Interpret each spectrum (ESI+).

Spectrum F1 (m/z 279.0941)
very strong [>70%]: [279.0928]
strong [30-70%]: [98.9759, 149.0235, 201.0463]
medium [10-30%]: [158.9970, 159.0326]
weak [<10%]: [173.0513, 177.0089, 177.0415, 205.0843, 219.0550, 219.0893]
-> Composition C18H16OP+; not identified further. RT = 11.5 min

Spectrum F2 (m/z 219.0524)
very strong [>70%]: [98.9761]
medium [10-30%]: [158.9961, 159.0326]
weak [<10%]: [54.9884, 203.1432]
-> Likely metal adduct ion. Estimated probability 0.60. RT = 11.4 min

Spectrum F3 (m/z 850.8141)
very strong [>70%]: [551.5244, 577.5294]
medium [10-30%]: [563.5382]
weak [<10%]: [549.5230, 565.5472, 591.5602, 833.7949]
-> Composition C54H108NO5+; not identified further. RT = 11.1 min

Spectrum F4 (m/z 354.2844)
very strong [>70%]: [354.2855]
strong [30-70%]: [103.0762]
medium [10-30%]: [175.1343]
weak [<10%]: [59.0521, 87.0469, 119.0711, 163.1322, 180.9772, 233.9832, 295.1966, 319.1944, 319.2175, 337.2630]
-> C17H40NO6+; most likely C17H36O6 as [M+NH4]+. No structure assigned. Class: Organooxygen compounds. This scan alone may not settle the call. Estimated probability 0.87. RT = 11.3 min.
Annotated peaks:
103.0762: C5H11O2+
119.0711: C5H11O3+
163.1322: C8H19O3+ (C9H21NO3 lost)
175.1343: C9H19O3+ (C8H21NO3 lost)
354.2855: C17H40NO6+ precursor
Candidates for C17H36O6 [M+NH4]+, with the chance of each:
CCCCOCCOCCOCOCCOCCOCCCC 0.38
something else 0.62

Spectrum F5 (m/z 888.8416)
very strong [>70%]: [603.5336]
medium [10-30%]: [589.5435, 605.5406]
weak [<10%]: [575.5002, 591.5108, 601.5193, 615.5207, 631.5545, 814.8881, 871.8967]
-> Best ion formula, uncertain: C57H110NO5+. RT = 11.2 min.
Annotated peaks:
589.5435: C38H71NO3+•
603.5336: C39H71O4+

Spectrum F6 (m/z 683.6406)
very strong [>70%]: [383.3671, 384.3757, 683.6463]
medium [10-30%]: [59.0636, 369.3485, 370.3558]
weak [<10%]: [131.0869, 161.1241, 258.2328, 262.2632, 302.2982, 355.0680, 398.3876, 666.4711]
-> Candidate ion formulas, none certain: C45H83N2O2+ (63% of fragment height). RT = 11.1 min

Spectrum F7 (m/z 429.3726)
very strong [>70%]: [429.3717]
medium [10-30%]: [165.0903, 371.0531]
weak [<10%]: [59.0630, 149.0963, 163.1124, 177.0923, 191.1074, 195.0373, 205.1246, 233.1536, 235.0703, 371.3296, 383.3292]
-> C29H49O2+; most likely C29H48O2 as [M+H]+. No structure assigned. Estimated probability 0.81. RT = 11.3 min.
Annotated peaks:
149.0963: C10H13O+
163.1124: C11H15O+
165.0903: C10H13O2+
177.0923: C11H13O2+
191.1074: C12H15O2+
233.1536: C15H21O2+ (C14H28 lost)
371.3296: C26H43O+ (C3H6O lost)
383.3292: C27H43O+ (C2H6O lost)
429.3717: C29H49O2+ precursor
Candidates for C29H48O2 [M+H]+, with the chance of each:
Cc1c(C)c2c(c(C)c1O)CCC(C)(C=CCC(C)CCCC(C)CCCC(C)C)O2 0.25
C=C(C)C(CCC(C)CCCC(C)C)CCC1(C)CCc2c(C)c(O)c(C)c(C)c2O1 0.03
something else 0.72

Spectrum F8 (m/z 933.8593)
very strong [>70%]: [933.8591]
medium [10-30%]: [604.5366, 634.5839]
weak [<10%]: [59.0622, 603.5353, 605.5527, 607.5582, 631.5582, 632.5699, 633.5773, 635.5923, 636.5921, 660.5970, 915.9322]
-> Best ion formula, uncertain: C58H113N2O6+. This ion alone may not settle the call. Estimated probability 0.89. RT = 11.0 min.
Annotated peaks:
605.5527: C39H73O4+
631.5582: C40H73NO4+•
633.5773: C36H77N2O6+
636.5921: C40H78NO4+
660.5970: C42H78NO4+
933.8591: C58H113N2O6+ precursor

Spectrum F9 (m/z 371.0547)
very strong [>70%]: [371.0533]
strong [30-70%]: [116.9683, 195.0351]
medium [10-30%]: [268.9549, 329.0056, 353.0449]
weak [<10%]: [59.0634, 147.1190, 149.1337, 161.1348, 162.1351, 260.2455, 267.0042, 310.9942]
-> Likely metal adduct ion. This scan alone may not settle the call. Estimated probability 0.75. RT = 11.1 min

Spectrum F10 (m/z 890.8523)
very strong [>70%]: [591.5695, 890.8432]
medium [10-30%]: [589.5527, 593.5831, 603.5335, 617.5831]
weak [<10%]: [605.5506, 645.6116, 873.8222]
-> Unknown. RT = 11.3 min

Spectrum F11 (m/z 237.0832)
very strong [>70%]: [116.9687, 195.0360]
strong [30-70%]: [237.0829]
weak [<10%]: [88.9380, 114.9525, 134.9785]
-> Probably not a sample metabolite as such: calcium adduct ion, CaC8H21O3S+. Estimated probability 0.93. RT = 11.3 min

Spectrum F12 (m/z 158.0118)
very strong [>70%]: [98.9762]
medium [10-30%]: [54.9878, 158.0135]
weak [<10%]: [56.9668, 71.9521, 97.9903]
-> Likely inorganic or metal-containing ion. Estimated probability 0.80. RT = 11.2 min

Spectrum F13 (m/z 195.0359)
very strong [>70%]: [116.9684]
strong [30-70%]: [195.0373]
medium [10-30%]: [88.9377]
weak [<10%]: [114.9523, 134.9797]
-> Likely inorganic or metal-containing ion. Estimated probability 0.80. RT = 11.1 min

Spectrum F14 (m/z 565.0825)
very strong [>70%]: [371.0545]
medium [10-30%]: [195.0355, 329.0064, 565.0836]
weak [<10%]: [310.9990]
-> Candidate ion formulas, none certain: C16H27N2O16P2+ (94% of fragment height). RT = 11.2 min

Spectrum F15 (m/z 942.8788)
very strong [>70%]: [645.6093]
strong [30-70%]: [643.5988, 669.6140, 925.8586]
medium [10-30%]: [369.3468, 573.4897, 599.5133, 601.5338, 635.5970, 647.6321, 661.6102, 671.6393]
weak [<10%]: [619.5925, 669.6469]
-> Best ion formula, uncertain: C61H116NO5+. Estimated probability 0.78. RT = 11.4 min.
Annotated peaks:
573.4897: C37H65O4+
635.5970: C41H79O4+
645.6093: C42H79NO3+•
647.6321: C43H83O3+
661.6102: C43H81O4+
671.6393: C45H83O3+
925.8586: C61H113O5+ (NH3 lost)

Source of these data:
Source: Homo sapiens
Clinical group: healthy control
Method: positive mode QTOF
Material: fasted plasma
Project: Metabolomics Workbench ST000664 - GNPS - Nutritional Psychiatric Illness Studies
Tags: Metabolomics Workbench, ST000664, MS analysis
